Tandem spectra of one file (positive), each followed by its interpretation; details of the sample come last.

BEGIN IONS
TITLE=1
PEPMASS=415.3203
107.084 12
109.101 9 C8H13+
119.086 10 C9H11+
121.099 9
145.102 10 C11H13+
149.133 19 C11H17+
159.119 27 C12H15+
171.119 18 C13H15+
175.115 10
175.145 13
214.170 9
253.195 10 C19H25+
301.219 10 C20H29O2+
344.293 9
357.278 20 C24H37O2+
390.290 10
397.310 100 C27H41O2+
397.821 10
398.318 23
413.264 62
413.301 24
415.321 90 precursor
END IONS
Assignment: Best ion formula, uncertain: C27H43O3+. Elutes at 6.0 min.

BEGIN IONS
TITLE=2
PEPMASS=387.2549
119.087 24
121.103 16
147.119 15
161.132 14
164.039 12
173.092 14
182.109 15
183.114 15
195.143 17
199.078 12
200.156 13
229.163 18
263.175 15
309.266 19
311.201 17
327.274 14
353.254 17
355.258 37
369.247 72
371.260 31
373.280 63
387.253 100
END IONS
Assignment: Best ion formula, uncertain: C24H35O4+. Elutes at 6.0 min.

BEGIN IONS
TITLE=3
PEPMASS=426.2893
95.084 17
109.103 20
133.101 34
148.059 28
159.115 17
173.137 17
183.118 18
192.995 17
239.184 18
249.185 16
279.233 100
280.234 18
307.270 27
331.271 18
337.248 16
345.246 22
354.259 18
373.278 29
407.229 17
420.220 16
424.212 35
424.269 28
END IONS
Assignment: Best ion formula, uncertain: C23H40NO6+. This scan alone may not settle the call. Elutes at 6.1 min.

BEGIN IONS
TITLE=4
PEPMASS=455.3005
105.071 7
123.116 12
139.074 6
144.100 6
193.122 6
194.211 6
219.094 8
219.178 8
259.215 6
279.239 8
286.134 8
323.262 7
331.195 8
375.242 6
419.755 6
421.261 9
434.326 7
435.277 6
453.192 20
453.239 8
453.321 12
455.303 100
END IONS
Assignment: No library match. No formula scored well. Precursor loses C5H8O4 to 323.262. Elutes at 6.2 min.

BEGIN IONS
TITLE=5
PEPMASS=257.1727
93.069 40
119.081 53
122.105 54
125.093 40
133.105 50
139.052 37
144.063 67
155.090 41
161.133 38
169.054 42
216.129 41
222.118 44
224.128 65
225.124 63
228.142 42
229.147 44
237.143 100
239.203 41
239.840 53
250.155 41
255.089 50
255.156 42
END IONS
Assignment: Best ion formula, uncertain: C14H25O4+. This scan alone may not settle the call. Much of the strong signal is not assigned to this ion. Elutes at 6.3 min.

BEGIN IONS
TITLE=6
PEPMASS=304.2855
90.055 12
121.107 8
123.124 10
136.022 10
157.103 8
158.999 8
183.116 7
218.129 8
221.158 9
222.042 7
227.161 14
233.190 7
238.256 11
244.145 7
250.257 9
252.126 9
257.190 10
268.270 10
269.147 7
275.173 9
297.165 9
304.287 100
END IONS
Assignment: Best ion formula, uncertain: C17H38NO3+. This scan alone may not settle the call. Elutes at 6.3 min.

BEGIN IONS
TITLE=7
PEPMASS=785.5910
149.132 4
199.155 5
309.260 23 C23H33+
310.263 10
319.243 5 C24H31+
337.252 16 C24H33O+
338.258 4
339.269 13 C24H35O+
340.271 4
355.263 38 C24H35O2+
356.271 20
357.281 72 C24H37O2+
358.282 14
373.275 71 C24H37O3+
374.279 18
375.289 41 C24H39O3+
376.292 10
391.286 100 C24H39O4+
392.290 29
393.231 4 C22H33O6+
393.295 9
394.302 4
END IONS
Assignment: Best ion formula, uncertain: C48H81O8+. Elutes at 6.3 min.

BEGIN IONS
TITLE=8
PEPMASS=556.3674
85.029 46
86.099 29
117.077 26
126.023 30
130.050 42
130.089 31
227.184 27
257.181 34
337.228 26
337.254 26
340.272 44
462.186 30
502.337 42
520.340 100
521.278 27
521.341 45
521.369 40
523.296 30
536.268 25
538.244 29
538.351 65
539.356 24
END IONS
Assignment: Best ion formula, uncertain: C33H50NO6+. This scan alone may not settle the call. Elutes at 6.4 min.

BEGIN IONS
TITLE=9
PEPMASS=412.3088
119.086 100 C9H11+
120.087 4
129.056 4
135.081 14 C9H11O+
281.140 5
END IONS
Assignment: Best ion formula, uncertain: C23H42NO5+. This scan alone may not settle the call. Elutes at 6.5 min.

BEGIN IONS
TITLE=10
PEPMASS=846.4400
119.085 13 C9H11+
135.081 5 C9H11O+
281.141 3
415.209 13
416.214 5
432.238 6
437.194 100
438.196 14
END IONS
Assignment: Best ion formula, uncertain: C48H64NO12+. This ion alone may not settle the call. Elutes at 6.5 min.

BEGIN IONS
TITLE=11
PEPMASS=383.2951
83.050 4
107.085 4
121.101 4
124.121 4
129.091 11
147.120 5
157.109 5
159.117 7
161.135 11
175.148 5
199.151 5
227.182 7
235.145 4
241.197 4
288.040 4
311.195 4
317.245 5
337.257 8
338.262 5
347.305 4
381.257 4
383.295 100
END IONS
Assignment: Best ion formula, uncertain: C26H39O2+. This scan alone may not settle the call. Elutes at 6.6 min.

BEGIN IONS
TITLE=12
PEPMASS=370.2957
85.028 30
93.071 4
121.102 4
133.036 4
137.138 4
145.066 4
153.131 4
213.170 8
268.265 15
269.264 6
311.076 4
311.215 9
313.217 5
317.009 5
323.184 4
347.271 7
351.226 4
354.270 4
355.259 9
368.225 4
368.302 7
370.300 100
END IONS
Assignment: Best ion formula, uncertain: C21H40NO4+. Elutes at 6.7 min.

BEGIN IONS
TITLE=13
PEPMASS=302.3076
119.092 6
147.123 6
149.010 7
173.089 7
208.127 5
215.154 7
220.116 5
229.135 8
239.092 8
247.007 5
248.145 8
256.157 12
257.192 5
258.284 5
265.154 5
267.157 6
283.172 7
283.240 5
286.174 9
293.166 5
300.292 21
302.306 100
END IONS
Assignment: Best ion formula, uncertain: C18H40NO2+. Elutes at 6.7 min.

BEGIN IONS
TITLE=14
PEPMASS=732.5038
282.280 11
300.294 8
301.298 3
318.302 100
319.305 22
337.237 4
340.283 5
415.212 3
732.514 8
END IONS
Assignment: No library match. Tentative formulas, best first: C42H70NO9+, score 0.16. Elutes at 6.7 min.

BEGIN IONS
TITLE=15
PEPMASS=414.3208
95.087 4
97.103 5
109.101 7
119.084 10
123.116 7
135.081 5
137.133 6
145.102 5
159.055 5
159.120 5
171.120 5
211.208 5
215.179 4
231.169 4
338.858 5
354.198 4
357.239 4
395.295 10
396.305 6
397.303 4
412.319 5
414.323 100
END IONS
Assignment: Best ion formula, uncertain: C23H44NO5+. This scan alone may not settle the call. Elutes at 6.7 min.

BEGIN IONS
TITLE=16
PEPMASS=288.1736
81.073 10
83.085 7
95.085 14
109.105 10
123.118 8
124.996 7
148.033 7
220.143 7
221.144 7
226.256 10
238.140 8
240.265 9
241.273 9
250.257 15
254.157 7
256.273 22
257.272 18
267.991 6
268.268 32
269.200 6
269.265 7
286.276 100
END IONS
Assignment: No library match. No formula scored well. Low-mass fragments fit 123.118 C9H15+, 83.085 C6H11+. Elutes at 7.0 min.

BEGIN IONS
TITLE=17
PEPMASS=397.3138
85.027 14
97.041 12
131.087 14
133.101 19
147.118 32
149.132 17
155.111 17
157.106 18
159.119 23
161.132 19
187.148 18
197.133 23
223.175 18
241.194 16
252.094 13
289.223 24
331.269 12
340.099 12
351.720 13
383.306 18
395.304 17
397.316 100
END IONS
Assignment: Best ion formula, uncertain: C27H41O2+. This scan alone may not settle the call. Elutes at 7.1 min.

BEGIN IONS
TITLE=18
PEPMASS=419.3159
109.109 7
119.087 14 C9H11+
121.100 9 C9H13+
123.117 9 C9H15+
131.086 11 C10H11+
135.121 8
147.118 15 C11H15+
159.113 19
161.132 14 C12H17+
185.130 9
213.167 12
217.168 13
337.253 18 C24H33O+
355.264 15 C24H35O2+
383.299 75 C26H39O2+
384.299 21
401.302 100 C26H41O3+
402.308 26
403.313 9
417.298 21
417.337 8
419.319 59 precursor
END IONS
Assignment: Likely formula C26H42O4 ([M+H]+, ion C26H43O4+). Elutes at 7.2 min.

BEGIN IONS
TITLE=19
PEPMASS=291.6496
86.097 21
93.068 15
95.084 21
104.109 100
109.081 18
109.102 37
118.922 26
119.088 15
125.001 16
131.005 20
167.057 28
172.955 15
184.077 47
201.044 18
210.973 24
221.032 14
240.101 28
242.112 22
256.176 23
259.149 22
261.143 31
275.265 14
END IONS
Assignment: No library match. No formula scored well. Low-mass fragments fit 86.097 C5H12N+. Often a marker: 86.097 (leucine or isoleucine immonium); isomers are possible. Elutes at 7.4 min.

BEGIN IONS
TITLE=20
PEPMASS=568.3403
86.095 5
104.107 32 C5H14NO+
105.110 5
131.082 5
149.131 5
152.076 4
155.116 4
168.036 4
184.075 66
185.076 11
273.186 4 C18H25O2+
311.208 4
357.273 4
507.249 12
508.245 12
547.379 6
550.331 12 C30H49NO6P+
557.379 4
565.309 5
565.357 8
566.325 48
568.341 100 precursor
END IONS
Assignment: Tentatively the lipid LPC 22:6 (C30H50NO7P, [M+H]+). Elutes at 7.4 min.

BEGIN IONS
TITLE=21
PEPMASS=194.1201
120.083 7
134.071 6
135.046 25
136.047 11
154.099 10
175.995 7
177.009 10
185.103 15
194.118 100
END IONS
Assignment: Best ion formula, uncertain: C11H16NO2+. This scan alone may not settle the call. Elutes at 7.5 min.

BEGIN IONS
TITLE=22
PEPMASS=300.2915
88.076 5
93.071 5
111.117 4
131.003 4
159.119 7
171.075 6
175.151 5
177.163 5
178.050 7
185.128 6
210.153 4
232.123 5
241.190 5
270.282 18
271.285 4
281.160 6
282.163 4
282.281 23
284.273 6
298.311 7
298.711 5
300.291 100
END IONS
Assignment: Best ion formula, uncertain: C18H38NO2+. Elutes at 7.6 min.

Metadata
Source: Mus musculus
Instrument: maXis
Preparation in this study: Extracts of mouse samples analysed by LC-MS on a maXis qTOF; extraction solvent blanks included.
Sample: model: MUP-uPA; genotype: Rag1 knockout
Study: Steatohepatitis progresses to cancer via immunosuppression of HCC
